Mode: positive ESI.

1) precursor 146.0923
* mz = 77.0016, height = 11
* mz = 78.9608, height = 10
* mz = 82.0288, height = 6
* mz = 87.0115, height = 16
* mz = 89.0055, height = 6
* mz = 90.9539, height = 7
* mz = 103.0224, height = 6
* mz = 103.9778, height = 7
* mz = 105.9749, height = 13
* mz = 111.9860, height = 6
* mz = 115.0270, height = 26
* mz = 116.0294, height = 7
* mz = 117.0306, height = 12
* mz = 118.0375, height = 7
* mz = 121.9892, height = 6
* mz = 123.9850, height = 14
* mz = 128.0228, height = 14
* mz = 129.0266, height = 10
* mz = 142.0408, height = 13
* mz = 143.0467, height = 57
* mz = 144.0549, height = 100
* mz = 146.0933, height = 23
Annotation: No annotation. RT = 19 s

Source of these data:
Species: Sarcophyton glaucum
Acquired on: maXis
Extract: dichloromethane-methanol (1:1)
Method: C18 reverse phase, ESI positive, maXis
Setting: West Channel
Latitude and longitude as deposited: 7.54 N, 134.47 E
Strain: S. glaucum clade F
Material: soft coral crude extract
Study: Sarcophyton coral samples from Palau
Tags: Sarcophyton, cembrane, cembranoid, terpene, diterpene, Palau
